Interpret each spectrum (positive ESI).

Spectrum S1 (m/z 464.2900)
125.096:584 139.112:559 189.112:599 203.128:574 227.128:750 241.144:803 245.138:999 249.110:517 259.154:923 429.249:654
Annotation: Not annotated. Observed at 4.2 min.

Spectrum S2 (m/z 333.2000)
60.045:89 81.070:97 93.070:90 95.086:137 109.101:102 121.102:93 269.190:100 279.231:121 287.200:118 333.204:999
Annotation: Small ions: 109.101 C8H13+, 95.086 C7H11+, 93.070 C7H9+, 81.070 C6H9+, 60.045 C2H6NO+. Observed at 4.2 min.

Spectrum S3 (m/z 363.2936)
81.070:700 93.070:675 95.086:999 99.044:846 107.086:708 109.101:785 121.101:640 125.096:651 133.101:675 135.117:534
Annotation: Small ions: 109.101 C8H13+, 107.086 C8H11+, 95.086 C7H11+, 93.070 C7H9+, 81.070 C6H9+. Observed at 4.1 min.

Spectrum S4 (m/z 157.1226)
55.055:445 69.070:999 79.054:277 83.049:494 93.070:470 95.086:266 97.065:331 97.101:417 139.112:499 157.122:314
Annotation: Neutral losses: H2O to 139.112, C2H4O2 to 97.101. Tentatively Delta-nonalactone, CCCCC1CCCC(=O)O1 or a related isomer (C9H16O2, [M+H]+). Class: Lactones. Observed at 4.1 min.
Candidates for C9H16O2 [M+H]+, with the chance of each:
- Delta-nonalactone, CCCCC1CCCC(=O)O1: 0.28
- -Nonanolactone, CCCCCC1CCC(=O)O1: 0.14
- 3-Methyl-4-octanolide, CCCCC1OC(=O)CC1C: 0.05
- 4-Hydroxynonenal, CCCCCC(O)C=CC=O: 0.03
- not listed: 0.50

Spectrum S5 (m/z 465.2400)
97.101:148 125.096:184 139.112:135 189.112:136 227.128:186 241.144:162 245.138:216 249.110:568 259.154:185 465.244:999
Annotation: Small ions: 97.101 C7H13+. Observed at 4.2 min.

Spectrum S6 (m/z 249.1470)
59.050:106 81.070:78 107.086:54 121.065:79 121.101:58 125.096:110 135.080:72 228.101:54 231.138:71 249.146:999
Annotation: Small ions: 107.086 C8H11+, 81.070 C6H9+, 59.050 C3H7O+. Formula candidates: C15H21O3+, score 0.78. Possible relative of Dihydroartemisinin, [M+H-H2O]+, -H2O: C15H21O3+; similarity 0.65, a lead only. Observed at 4.2 min.

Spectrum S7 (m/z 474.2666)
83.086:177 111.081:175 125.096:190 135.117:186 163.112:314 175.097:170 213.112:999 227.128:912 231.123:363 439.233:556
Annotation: Small ions: 135.117 C10H15+, 83.086 C6H11+. Formula candidates: C27H40NO4S+, score 0.48. Observed at 4.2 min.

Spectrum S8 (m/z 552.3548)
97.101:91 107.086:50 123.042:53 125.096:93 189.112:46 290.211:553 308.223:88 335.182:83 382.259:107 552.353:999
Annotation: Small ions: 107.086 C8H11+, 97.101 C7H13+. Observed at 4.2 min.

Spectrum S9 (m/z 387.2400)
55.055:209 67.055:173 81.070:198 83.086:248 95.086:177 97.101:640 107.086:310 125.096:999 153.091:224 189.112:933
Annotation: Tentative composition C20H35O7+. Observed at 4.1 min.

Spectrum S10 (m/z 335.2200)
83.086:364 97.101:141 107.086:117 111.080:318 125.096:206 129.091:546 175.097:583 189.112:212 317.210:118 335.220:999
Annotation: Neutral losses: H2O to 317.210. Small ions: 107.086 C8H11+, 97.101 C7H13+, 83.086 C6H11+. Formula candidates: C20H31O4+, score 0.79. Observed at 4.1 min.

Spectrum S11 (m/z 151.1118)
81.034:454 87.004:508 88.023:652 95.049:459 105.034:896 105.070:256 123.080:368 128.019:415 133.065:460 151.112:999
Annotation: Neutral losses: C2H6O to 105.070, C4H8 to 95.049. Ion formula C10H15O+; adduct and structure open. Observed at 4.2 min.

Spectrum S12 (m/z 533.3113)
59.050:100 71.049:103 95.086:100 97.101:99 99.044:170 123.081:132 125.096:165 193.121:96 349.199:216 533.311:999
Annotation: Likely formula C30H48O10 ([M+H-2H2O]+, ion C30H45O8+). Class: Steroids and steroid derivatives. A better scan would help confirm this. Observed at 4.1 min.

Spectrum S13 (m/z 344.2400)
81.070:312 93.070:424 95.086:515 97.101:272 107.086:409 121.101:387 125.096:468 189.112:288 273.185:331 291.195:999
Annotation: Small ions: 107.086 C8H11+, 97.101 C7H13+, 95.086 C7H11+, 93.070 C7H9+, 81.070 C6H9+. Observed at 4.2 min.

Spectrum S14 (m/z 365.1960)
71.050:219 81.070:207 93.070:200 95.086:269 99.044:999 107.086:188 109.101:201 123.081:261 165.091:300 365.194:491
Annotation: Tentative composition C18H30NaO6+. Another ion of the same compound would help confirm this. Observed at 4.2 min.

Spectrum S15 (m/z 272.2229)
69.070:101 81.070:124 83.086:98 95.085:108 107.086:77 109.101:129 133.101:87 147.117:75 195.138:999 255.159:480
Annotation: Likely formula C15H26O3 ([M+NH4]+, ion C15H30NO3+). Observed at 4.2 min.

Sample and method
Organism: Homo sapiens
Acquired on: Q Exactive
Preparation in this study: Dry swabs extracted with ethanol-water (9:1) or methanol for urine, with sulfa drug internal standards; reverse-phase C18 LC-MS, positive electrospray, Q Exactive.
Extract: ethanol-water (9:1)
Material: vagina
Clinical group: healthy
Method: C18 positive ESI, Q Exactive
Dataset: Amerindians UrbanizationGradient
